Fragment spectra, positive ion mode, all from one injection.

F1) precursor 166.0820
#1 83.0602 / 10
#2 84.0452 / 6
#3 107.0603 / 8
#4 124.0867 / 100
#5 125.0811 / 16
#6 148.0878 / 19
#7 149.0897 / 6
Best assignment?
No confident formula. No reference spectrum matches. Retention 9.1 min.

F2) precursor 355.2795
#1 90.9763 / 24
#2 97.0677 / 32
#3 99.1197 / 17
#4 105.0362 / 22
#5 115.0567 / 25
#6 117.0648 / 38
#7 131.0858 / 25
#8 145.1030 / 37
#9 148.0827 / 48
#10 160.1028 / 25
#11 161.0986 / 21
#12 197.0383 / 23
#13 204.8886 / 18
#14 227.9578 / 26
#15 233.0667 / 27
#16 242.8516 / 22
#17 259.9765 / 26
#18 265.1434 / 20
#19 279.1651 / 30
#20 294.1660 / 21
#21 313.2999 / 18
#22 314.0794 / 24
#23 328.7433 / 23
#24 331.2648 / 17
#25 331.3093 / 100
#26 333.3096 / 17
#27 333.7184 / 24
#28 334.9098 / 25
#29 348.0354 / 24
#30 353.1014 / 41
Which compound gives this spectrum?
Fragments with one fitting formula: 131.0858 C10H11+, 117.0648 C4H9N2O2+. No confident formula. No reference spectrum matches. Retention 7.8 min.

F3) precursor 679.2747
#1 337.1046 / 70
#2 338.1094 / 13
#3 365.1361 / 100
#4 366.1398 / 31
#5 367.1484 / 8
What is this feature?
Formula candidates: C37H43O12+, score 0.34. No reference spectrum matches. Retention 6.9 min.

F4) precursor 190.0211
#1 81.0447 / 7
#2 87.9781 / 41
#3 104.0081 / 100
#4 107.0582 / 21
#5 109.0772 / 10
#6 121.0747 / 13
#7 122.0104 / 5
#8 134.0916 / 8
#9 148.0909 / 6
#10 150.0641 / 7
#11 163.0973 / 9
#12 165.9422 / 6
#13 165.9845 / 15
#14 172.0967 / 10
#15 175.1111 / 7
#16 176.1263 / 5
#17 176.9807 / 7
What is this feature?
Fragments with one fitting formula: 81.0447 C4H5N2+. No confident formula. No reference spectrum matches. Retention 10.5 min.

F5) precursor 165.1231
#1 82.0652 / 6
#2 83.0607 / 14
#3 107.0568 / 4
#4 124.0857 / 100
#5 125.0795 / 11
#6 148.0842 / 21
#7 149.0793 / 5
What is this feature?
No confident formula. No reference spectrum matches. Retention 10.5 min.

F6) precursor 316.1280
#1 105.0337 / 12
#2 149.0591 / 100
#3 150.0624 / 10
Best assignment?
Formula candidates: C16H18N3O4+, score 0.23. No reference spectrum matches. Retention 7.2 min.

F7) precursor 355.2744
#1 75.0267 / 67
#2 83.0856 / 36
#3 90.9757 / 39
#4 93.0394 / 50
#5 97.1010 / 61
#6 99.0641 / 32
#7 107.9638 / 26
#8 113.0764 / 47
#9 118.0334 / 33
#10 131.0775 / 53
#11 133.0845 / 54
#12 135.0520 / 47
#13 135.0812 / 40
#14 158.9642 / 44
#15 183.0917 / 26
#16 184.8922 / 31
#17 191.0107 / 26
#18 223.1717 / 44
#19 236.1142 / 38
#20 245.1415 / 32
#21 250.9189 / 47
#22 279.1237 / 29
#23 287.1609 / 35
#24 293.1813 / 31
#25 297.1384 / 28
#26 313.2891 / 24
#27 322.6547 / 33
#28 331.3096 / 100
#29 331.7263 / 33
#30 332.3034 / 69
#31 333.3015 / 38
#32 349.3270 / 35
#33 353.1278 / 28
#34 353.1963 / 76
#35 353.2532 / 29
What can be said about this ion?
Fragments with one fitting formula: 135.0812 C9H11O+, 97.1010 C7H13+, 83.0856 C6H11+. No confident formula. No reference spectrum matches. Retention 8.1 min.

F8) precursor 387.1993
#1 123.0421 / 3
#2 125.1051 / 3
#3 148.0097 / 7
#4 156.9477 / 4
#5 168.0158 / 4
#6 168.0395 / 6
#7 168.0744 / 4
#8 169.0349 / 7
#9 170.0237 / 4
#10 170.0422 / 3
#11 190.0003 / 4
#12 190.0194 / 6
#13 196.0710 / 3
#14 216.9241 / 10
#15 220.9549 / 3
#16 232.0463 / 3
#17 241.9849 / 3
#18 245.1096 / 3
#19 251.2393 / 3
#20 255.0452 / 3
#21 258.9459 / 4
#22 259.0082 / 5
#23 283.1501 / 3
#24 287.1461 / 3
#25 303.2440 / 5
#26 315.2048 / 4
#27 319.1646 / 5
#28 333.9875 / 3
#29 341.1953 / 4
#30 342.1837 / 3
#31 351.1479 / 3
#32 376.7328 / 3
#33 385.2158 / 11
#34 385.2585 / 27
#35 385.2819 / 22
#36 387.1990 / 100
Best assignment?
Precursor loses CH2O2 to 341.1953. Fragments with one fitting formula: 168.0395 C6H6N3O3+. No confident formula. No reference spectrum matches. Retention 10.5 min.

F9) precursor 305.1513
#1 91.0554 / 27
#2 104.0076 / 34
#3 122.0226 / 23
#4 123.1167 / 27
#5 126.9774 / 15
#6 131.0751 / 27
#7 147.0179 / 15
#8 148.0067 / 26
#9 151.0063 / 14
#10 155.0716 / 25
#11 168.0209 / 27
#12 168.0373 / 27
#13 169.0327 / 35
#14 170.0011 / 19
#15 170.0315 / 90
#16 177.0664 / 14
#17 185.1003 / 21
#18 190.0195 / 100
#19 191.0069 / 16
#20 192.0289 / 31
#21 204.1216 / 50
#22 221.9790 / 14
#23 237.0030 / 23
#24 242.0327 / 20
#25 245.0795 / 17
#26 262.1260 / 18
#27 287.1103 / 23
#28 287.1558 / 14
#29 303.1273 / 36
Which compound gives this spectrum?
Fragments with one fitting formula: 123.1167 C9H15+, 91.0554 C7H7+. Possible markers: 91.0554 (benzyl or tropylium). No confident formula. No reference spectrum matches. Retention 9.6 min.

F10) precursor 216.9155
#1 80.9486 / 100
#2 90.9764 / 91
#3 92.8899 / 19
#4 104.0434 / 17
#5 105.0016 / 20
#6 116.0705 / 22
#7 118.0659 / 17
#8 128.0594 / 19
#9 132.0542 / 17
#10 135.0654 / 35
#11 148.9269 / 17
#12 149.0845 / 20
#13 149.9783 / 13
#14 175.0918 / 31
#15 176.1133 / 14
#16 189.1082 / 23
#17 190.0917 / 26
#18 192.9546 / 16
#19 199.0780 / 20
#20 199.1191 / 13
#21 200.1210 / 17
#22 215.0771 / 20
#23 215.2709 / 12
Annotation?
No confident formula. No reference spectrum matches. Retention 9.4 min.

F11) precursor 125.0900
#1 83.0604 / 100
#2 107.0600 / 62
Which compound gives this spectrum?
Ion C6H10N3+, likely [M+H]+ of C6H9N3; structure open. What was isolated is the M+1 isotope of that ion. Estimated probability 0.88. Retention 10.3 min.

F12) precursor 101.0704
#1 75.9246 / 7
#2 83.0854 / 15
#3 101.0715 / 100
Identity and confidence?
Ion formula probably C4H9N2O+. This scan alone may not settle the call. Retention 7.5 min.

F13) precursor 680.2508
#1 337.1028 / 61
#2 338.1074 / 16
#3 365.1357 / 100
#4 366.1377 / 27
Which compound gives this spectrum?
Formula candidates: C39H38NO10+, score 0.23. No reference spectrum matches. Retention 7.0 min.

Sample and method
Acquired on: impact
Sample: run type: blank; method: C18 reverse phase, ESI positive, Maxis Impact HD
Project: Malawi Legume Study
Accession: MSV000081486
